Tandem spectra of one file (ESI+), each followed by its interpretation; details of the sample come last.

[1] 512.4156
dominant: 89.0596 [C4H9O2+],133.0860 [C6H13O3+]
intermediate: 177.1126 [C8H17O4+]
minor: 71.0857,85.1015,87.0444,107.0702 [C4H11O3+],117.0546 [C5H9O3+],127.8774,130.0865,151.0968,283.1751,327.2047
Tentatively Dodecylheptaglycol, CCCCCCCCCCCCOCCOCCOCCOCCOCCOCCOCCO or a related isomer (C26H54O8, [M+NH4]+). Likely class: Organooxygen compounds. Estimated probability 0.68. It comes off at 19.1 min.
Candidates for C26H54O8 [M+NH4]+, with the chance of each: Dodecylheptaglycol, CCCCCCCCCCCCOCCOCCOCCOCCOCCOCCOCCO (0.68); something else (0.32)

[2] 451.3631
dominant: 89.0596,133.0861
minor: 71.0856,91.0541,107.0702 [C4H11O3+],109.1022,119.0860 [C9H11+],121.0654,123.1172,149.0242,151.0963,161.0978,177.1126,183.0119,283.1754
Tentatively Hexaethylene glycol monododecyl ether, CCCCCCCCCCCCOCCOCCOCCOCCOCCOCCO or a related isomer (C24H50O7, [M+H]+). Likely class: Organooxygen compounds. Estimated probability 0.59. It comes off at 19.2 min.
Candidates for C24H50O7 [M+H]+, with the chance of each: Hexaethylene glycol monododecyl ether, CCCCCCCCCCCCOCCOCCOCCOCCOCCOCCO (0.59); something else (0.41)

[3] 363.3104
dominant: 85.1009 [C6H13+],89.0596,117.0545 [C5H9O3+],133.0861,171.0629,174.1277,261.1640,289.1584
intermediate: 57.0693 [C4H9+],71.0852 [C5H11+],93.0695 [C7H9+],95.0853 [C7H11+],107.0852 [C8H11+],119.0853 [C9H11+],133.1006 [C10H13+],145.1011 [C11H13+],171.1165,173.0779,221.0945,257.1533,313.1587,331.1711
Best ion formula, uncertain: C20H43O5+. Likely class: Organooxygen compounds. Estimated probability 0.66. It comes off at 19.2 min.
Candidates for C20H42O5 [M+H]+, with the chance of each: 3,6,9,12-Tetraoxatetracosan-1-ol, CCCCCCCCCCCCOCCOCCOCCOCCO (0.15); 2-[2-[2-[2-(2-methylundecoxy)ethoxy]ethoxy]ethoxy]ethanol, CCCCCCCCCC(C)COCCOCCOCCOCCO (0.04); 2-[2-[2-[2-(3-methylundecoxy)ethoxy]ethoxy]ethoxy]ethanol, CCCCCCCCC(C)CCOCCOCCOCCOCCO (0.04); 2-[2-[2-[2-(8-ethyldecoxy)ethoxy]ethoxy]ethoxy]ethanol, CCC(CC)CCCCCCCOCCOCCOCCOCCO (0.03); something else (0.74)

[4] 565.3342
dominant: 155.0315 [C5H8NaO4+],199.0577 [C7H12NaO5+],227.0891 [C9H16NaO5+],315.1409 [C13H24NaO7+],453.2103 [C21H34NaO9+]
intermediate: 216.0603,243.0840 [C9H16NaO6+],271.1512 [C12H24NaO5+]
C29H50NaO9+; most likely C29H50O9 as [M+Na]+. No structure assigned. A better scan would help confirm this. Estimated probability 0.85. It comes off at 19.7 min.

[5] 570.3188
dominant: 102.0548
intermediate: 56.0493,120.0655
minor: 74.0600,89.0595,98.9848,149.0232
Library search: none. No confident formula. Fragments with one fitting formula: 120.0655 C4H10NO3+, 102.0548 C4H8NO2+, 56.0493 C3H6N+. It comes off at 19.7 min.

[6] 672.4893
dominant: 117.0546 [C5H9O3+]
intermediate: 59.0490 [C3H7O+],89.0596 [C4H9O2+],133.0860 [C6H13O3+]
minor: 87.0439 [C4H7O2+],107.0702,118.0579,161.0811 [C7H13O4+]
Tentatively CCCCCCCCCCCCOCCOCCOCCOCCOCCOCCOCCOCCOCCOCC(=O)OC or a related isomer (C33H66O12, [M+NH4]+). Likely class: Carboxylic acids and derivatives. Estimated probability 0.69. It comes off at 19.9 min.
Candidates for C33H66O12 [M+NH4]+, with the chance of each: CCCCCCCCCCCCOCCOCCOCCOCCOCCOCCOCCOCCOCCOCC(=O)OC (0.69); something else (0.31)

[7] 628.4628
dominant: 117.0546 [C5H9O3+]
intermediate: 89.0596 [C4H9O2+],133.0860 [C6H13O3+]
minor: 59.0490 [C3H7O+],71.0854,87.0441 [C4H7O2+],107.0706,161.0809 [C7H13O4+],177.1124
Tentatively CCCCCCCCCCCCOCCOCCOCCOCCOCCOCCOCCOCCOCC(=O)OC or a related isomer (C31H62O11, [M+NH4]+). Likely class: Carboxylic acids and derivatives. Estimated probability 0.67. It comes off at 19.9 min.
Candidates for C31H62O11 [M+NH4]+, with the chance of each: CCCCCCCCCCCCOCCOCCOCCOCCOCCOCCOCCOCCOCC(=O)OC (0.67); something else (0.33)

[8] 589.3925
dominant: 421.2041 [C17H34NaO10+]
intermediate: 81.0700 [C6H9+]
Tentatively CCCCCCCCCCCCOCCOCCOCCOCCOCCOCCOCCOCC(=O)OC or a related isomer (C29H58O10, [M+Na]+). Likely class: Carboxylic acids and derivatives. Another ion of the same compound would help confirm this. Estimated probability 0.56. It comes off at 20.0 min.

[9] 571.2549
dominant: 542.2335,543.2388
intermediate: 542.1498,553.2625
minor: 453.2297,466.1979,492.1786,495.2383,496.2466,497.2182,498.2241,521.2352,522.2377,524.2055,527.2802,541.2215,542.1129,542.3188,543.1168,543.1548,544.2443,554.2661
Composition C32H35N4O6+; not identified further. A better scan would help confirm this. It comes off at 20.0 min.

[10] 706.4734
dominant: 117.0546 [C5H9O3+]
intermediate: 247.2059 [C17H27O+],291.2318 [C19H31O2+]
minor: 59.0490 [C3H7O+],71.0854 [C5H11+],85.1010 [C6H13+],87.0438 [C4H7O2+],89.0595 [C4H9O2+],121.0648 [C8H9O+],133.0859,135.0804,147.0804 [C10H11O+],149.0959 [C10H13O+],161.0810 [C7H13O4+],163.1121,165.0912,177.1276,184.0735
[M+NH4]+ of C36H64O12; best candidate, uncertain: CCCCCCCCCc1ccc(OCCOCCOCCOCCOCCOCCOCCOCCOCCOCC(=O)OC)cc1. Likely class: Phenol ethers. Estimated probability 0.63. It comes off at 20.1 min.
Candidates for C36H64O12 [M+NH4]+, with the chance of each: CCCCCCCCCc1ccc(OCCOCCOCCOCCOCCOCCOCCOCCOCCOCC(=O)OC)cc1 (0.63); CCCCCCCCCc1ccc(OCCOCCOCCOCCOCCOCCOCCOCCOCCOCCC(=O)O)cc1 (0.06); something else (0.31)

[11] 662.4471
dominant: 117.0545 [C5H9O3+]
intermediate: 59.0489 [C3H7O+],247.2056 [C17H27O+],291.2318 [C19H31O2+]
minor: 57.0698,71.0853 [C5H11+],85.1009 [C6H13+],87.0438 [C4H7O2+],89.0595 [C4H9O2+],118.0578,121.0647 [C8H9O+],133.0862,147.0805 [C10H11O+],149.0963,161.0809 [C7H13O4+],165.0910 [C10H13O2+],248.2089,292.2344
Tentatively CCCCCCCCCc1ccc(OCCOCCOCCOCCOCCOCCOCCOCCOCC(=O)OC)cc1 or a related isomer (C34H60O11, [M+NH4]+). Estimated probability 0.53. It comes off at 20.1 min.
Candidates for C34H60O11 [M+NH4]+, with the chance of each: CCCCCCCCCc1ccc(OCCOCCOCCOCCOCCOCCOCCOCCOCC(=O)OC)cc1 (0.40); CCCCCCCCCc1ccc(OCCOCCOCCOCCOCCOCCOCCOCCOCCC(=O)O)cc1 (0.05); CCC(C)(C)CC(C)(C)c1ccc(OCCOCCOCCOCCOCCOCCOCCOCCOCC(=O)OC)cc1 (in silico) (0.03); something else (0.52)

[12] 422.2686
dominant: 158.0967 [C11H12N+],292.1700 [C20H22NO+],293.1777 [C20H23NO+•]
intermediate: 173.1203 [C12H15N+•],175.1121 [C12H15O+],318.2230,320.2014 [C22H26NO+],325.1680 [C20H23NO3+•],334.1810 [C22H24NO2+],335.2253 [C23H29NO+•],348.2340,366.2069 [C23H28NO3+]
minor: 172.1128,209.2490,236.1083,276.1378 [C19H18NO+],277.1477,306.1853,350.1787,389.7158,407.2282,408.0079
C27H36NO3+; most likely C27H35NO3 as [M+H]+. No structure assigned. Estimated probability 0.70. It comes off at 20.2 min.

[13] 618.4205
dominant: 117.0545 [C5H9O3+]
intermediate: 247.2056 [C17H27O+],291.2319 [C19H31O2+]
minor: 57.0697,59.0489 [C3H7O+],71.0853 [C5H11+],85.1010 [C6H13+],87.0438 [C4H7O2+],89.0594,118.0578,121.0646 [C8H9O+],133.0858,147.0805 [C10H11O+],149.0961,161.0808 [C7H13O4+],165.0908 [C10H13O2+],248.2090,292.2356
Tentatively CCCCCCCCCc1ccc(OCCOCCOCCOCCOCCOCCOCCOCC(=O)OC)cc1 or a related isomer (C32H56O10, [M+NH4]+). Likely class: Phenol ethers. Estimated probability 0.53. It comes off at 20.2 min.
Candidates for C32H56O10 [M+NH4]+, with the chance of each: CCCCCCCCCc1ccc(OCCOCCOCCOCCOCCOCCOCCOCC(=O)OC)cc1 (0.35); CCCCCCCCCc1ccc(OCCOCCOCCOCCOCCOCCOCCOCCC(=O)O)cc1 (0.07); something else (0.58)

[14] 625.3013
dominant: 465.2284,552.2728,581.3307
intermediate: 421.2391 [C28H29N4+],466.2338,508.2831,538.2690 [C33H36N3O4+],551.2646 [C33H35N4O4+],553.2765,565.2810 [C34H37N4O4+],579.2972 [C35H39N4O4+],582.3154,625.3056 [C36H41N4O6+ precursor]
minor: 422.2426,479.2435 [C30H31N4O2+],493.2597 [C31H33N4O2+],509.2858,537.2524,552.2047,566.2850,580.3015,581.2379 [C33H33N4O6+]
C36H41N4O6+; most likely C36H40N4O6 as [M+H]+. No structure assigned. Likely class: Tetrapyrroles and derivatives. Estimated probability 0.79. It comes off at 20.2 min.
Candidates for C36H40N4O6 [M+H]+, with the chance of each: C=CC1=C(C)C2=NC1=CC1=NC(=CC3=C(C)C(=C(O)O)C(=N3)C(CC(=O)OCC)=C3NC(=C2)C(C)C3CCC(=O)O)C(CC)=C1C (0.08); CCC1=C(C)C2=CC3=C(C=CO)C(C)(O)C(=CC4=NC(=CC5=NC(=CC1=N2)C(C)=C5CCC(=O)OC)C(CCC(=O)OC)=C4C)N3 (0.06); something else (0.86)

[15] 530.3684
dominant: 117.0545 [C5H9O3+]
intermediate: 71.0854 [C5H11+],121.0647 [C8H9O+],247.2057 [C17H27O+],291.2319 [C19H31O2+]
minor: 57.0697,59.0490 [C3H7O+],85.1010 [C6H13+],87.0439 [C4H7O2+],89.0595,118.0578,135.0805,147.0804 [C10H11O+],161.0809 [C7H13O4+],165.0910 [C10H13O2+],248.2091,292.2351
Tentatively CCCCCCCCCc1ccc(OCCOCCOCCOCCOCCOCC(=O)OC)cc1 or a related isomer (C28H48O8, [M+NH4]+). Estimated probability 0.51. It comes off at 20.2 min.
Candidates for C28H48O8 [M+NH4]+, with the chance of each: CCCCCCCCCc1ccc(OCCOCCOCCOCCOCCOCC(=O)OC)cc1 (0.27); CCCCCCC(C)(C)c1ccc(OCCOCCOCCOCCOCCOCC(=O)OC)cc1 (in silico) (0.09); something else (0.64)

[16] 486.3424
dominant: 117.0546 [C5H9O3+]
intermediate: 71.0854 [C5H11+],121.0648 [C8H9O+],247.2060 [C17H27O+]
minor: 57.0698,59.0490 [C3H7O+],85.1011 [C6H13+],87.0439,118.0579,135.0806 [C9H11O+],147.0807,161.0811 [C7H13O4+],163.1120,165.0911 [C10H13O2+],248.2096,291.2321 [C19H31O2+]
Tentatively CCCCCCCCCc1ccc(OCCOCCOCCOCCOCC(=O)OC)cc1 or a related isomer (C26H44O7, [M+NH4]+). Estimated probability 0.52. It comes off at 20.3 min.
Candidates for C26H44O7 [M+NH4]+, with the chance of each: CCCCCCCCCc1ccc(OCCOCCOCCOCCOCC(=O)OC)cc1 (0.27); something else (0.73)

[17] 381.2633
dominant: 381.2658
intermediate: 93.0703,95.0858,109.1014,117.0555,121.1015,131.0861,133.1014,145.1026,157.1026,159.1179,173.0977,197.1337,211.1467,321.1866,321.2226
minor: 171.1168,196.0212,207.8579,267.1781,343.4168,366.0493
Best ion formula, uncertain: C22H37O5+. It comes off at 20.5 min.

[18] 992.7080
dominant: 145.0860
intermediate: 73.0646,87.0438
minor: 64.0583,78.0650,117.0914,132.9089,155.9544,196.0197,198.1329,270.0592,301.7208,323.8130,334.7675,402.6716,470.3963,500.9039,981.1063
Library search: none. No confident formula. Fragments with one fitting formula: 145.0860 C7H13O3+, 87.0438 C4H7O2+, 73.0646 C4H9O+. It comes off at 20.6 min.

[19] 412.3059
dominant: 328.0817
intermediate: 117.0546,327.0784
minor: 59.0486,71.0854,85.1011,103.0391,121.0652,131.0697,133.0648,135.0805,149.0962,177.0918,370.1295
Composition C23H42NO5+; not identified further. A better scan would help confirm this. Much of the strong signal is not assigned to this ion. It comes off at 20.7 min.

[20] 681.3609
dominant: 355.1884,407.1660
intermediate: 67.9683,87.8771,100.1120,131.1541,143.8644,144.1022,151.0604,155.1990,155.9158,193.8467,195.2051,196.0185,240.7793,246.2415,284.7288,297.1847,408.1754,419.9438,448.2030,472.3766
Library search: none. No confident formula. Fragments with one fitting formula: 151.0604 C5H11O5+, 144.1022 C7H14NO2+, 131.1541 C7H19N2+, 100.1120 C6H14N+. It comes off at 20.8 min.

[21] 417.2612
dominant: 417.2612 [C23H38NaO5+ precursor]
minor: 81.0697 [C6H9+],89.8683,95.0852 [C7H11+],107.0853 [C8H11+],109.1008 [C8H13+],120.9657,123.0801 [C8H11O+],133.1013 [C10H13+],135.1169 [C10H15+],145.1009 [C11H13+],150.9076,173.0956 [C12H13O+],241.1593,264.9016,277.1046 [C13H18NaO5+],305.1135,359.2970,402.1789,408.0058
C23H38NaO5+; most likely C23H38O5 as [M+Na]+. No structure assigned. Another ion of the same compound would help confirm this. Estimated probability 0.85. It comes off at 20.9 min.

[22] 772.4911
dominant: 184.0736 [C5H15NO4P+]
intermediate: 86.0964 [C5H12N+],124.9996 [C2H6O4P+]
minor: 452.0720
A weak lead: PC 36:9, C44H70NO8P, [M+H]+. Estimated probability 0.57. It comes off at 21.0 min.

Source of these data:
Source given for the study: environmental samples
MS platform: Q Exactive
Preparation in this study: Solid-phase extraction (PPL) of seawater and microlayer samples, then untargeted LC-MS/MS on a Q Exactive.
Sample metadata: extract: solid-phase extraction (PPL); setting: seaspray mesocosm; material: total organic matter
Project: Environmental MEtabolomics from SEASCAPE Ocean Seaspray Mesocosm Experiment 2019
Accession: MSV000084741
